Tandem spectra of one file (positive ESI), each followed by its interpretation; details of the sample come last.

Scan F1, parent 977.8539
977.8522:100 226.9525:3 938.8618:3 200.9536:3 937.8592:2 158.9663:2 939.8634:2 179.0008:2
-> Reads as siloxane background ion. This scan alone may not settle the call. It comes off at 850 s.

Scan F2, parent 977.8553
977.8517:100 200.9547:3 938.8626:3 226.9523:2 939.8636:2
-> Reads as siloxane background ion. This scan alone may not settle the call. It comes off at 830 s.

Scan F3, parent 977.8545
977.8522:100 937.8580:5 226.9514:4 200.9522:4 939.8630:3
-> Reads as siloxane background ion. This scan alone may not settle the call. It comes off at 841 s.

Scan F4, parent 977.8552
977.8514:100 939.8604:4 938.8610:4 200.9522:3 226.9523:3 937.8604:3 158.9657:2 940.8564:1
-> Reads as siloxane background ion. This scan alone may not settle the call. It comes off at 801 s.

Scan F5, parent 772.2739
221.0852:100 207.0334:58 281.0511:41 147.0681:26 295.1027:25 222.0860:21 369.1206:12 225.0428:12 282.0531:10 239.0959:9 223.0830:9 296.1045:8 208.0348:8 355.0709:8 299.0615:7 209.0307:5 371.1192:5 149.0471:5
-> Reads as siloxane background ion. It comes off at 856 s.

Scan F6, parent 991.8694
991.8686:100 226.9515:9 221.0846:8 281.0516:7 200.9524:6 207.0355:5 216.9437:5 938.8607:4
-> Reads as siloxane background ion. It comes off at 827 s.

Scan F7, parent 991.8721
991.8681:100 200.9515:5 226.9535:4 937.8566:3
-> Reads as siloxane background ion. This scan alone may not settle the call. It comes off at 886 s.

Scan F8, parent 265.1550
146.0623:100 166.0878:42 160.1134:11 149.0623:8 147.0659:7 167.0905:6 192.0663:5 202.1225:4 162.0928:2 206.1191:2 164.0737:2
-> Candidate ion formulas, none certain: C14H21N2O3+ (score 0.31, explains 74%). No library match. It comes off at 209 s.

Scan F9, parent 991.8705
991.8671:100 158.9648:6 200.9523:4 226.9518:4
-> Reads as siloxane background ion. This scan alone may not settle the call. It comes off at 892 s.

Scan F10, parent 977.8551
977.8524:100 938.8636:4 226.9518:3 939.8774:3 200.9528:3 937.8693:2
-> Reads as siloxane background ion. This scan alone may not settle the call. It comes off at 836 s.

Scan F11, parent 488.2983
488.2975:100[C26H43NNaO6+ precursor] 413.2662:11[C24H38NaO4+ (loss of C2H5NO2)] 470.2861:11[C26H41NNaO5+ (loss of H2O)] 471.2912:5 414.2690:4
-> Likely glycocholic acid, CC(CCC(=O)NCC(=O)O)C1CCC2C3C(O)CC4CC(O)CCC4(C)C3CC(O)C12C or a close isomer (C26H43NO6, [M+Na]+). Likely class: Steroids and steroid derivatives. It comes off at 600 s.
Possible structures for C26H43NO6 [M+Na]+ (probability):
  glycocholic acid, CC(CCC(=O)NCC(=O)O)C1CCC2C3C(O)CC4CC(O)CCC4(C)C3CC(O)C12C 0.39
  CC(CCC(=O)NCC(=O)O)C1CCC2C3CC(O)C4CC(O)CCC4(C)C3CC(O)C12C 0.11
  CC(CCC(=O)NCC(=O)O)C1CCC2C3(O)CCC4CC(O)CCC4(C)C3CC(O)C12C 0.05
  none of these 0.45

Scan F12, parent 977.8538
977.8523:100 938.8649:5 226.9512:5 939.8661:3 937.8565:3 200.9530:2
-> Reads as siloxane background ion. This scan alone may not settle the call. It comes off at 854 s.

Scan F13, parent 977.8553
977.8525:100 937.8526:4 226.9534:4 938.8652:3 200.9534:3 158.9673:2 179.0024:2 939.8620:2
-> Reads as siloxane background ion. This scan alone may not settle the call. It comes off at 796 s.

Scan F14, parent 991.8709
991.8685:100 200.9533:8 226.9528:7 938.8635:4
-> Reads as siloxane background ion. This scan alone may not settle the call. It comes off at 877 s.

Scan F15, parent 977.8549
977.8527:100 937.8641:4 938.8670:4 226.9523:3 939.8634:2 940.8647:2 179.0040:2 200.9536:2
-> Reads as siloxane background ion. This scan alone may not settle the call. It comes off at 899 s.

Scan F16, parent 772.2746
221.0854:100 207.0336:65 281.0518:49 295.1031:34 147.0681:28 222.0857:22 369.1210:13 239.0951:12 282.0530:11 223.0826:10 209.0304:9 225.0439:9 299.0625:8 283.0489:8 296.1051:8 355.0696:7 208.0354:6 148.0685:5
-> Reads as siloxane background ion. It comes off at 866 s.

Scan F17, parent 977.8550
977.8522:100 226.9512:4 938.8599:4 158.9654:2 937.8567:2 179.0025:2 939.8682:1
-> Reads as siloxane background ion. This scan alone may not settle the call. It comes off at 859 s.

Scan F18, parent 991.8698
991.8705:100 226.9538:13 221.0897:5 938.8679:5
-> Reads as siloxane background ion. This scan alone may not settle the call. It comes off at 896 s.

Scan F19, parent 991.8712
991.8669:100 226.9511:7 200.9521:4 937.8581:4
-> Reads as siloxane background ion. This scan alone may not settle the call. It comes off at 901 s.

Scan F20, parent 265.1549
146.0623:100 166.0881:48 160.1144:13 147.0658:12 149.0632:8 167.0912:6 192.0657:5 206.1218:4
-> Candidate ion formulas, none certain: C14H21N2O3+ (score 0.19, explains 68%). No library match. It comes off at 207 s.

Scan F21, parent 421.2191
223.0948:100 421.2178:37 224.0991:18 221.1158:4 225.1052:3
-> Tentatively CCC(CC1CCC(C(C)C(=O)O)O1)OC(=O)C(C)C1CCC(CC(C)=O)O1 (C21H34O7, [M+Na]+). It comes off at 541 s.
Possible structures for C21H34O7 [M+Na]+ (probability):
  CCC(CC1CCC(C(C)C(=O)O)O1)OC(=O)C(C)C1CCC(CC(C)=O)O1 0.52
  none of these 0.48

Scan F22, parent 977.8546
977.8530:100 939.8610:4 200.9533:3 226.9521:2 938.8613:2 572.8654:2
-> Reads as siloxane background ion. This scan alone may not settle the call. It comes off at 910 s.

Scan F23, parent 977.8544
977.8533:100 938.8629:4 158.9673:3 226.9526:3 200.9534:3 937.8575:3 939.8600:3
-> Reads as siloxane background ion. This scan alone may not settle the call. It comes off at 846 s.

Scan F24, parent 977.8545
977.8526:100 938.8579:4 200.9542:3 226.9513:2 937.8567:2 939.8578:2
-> Reads as siloxane background ion. This scan alone may not settle the call. It comes off at 904 s.

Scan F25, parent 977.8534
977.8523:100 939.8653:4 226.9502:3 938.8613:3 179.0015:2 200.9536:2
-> Reads as siloxane background ion. This scan alone may not settle the call. It comes off at 792 s.

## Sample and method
Species: Streptomyces
Mass spectrometer: Bruker maXis ESI Quadrupole TOF
Run details: extract: methanol, solid phase extraction; material: agar culture extract; medium: YPM agar
Accession: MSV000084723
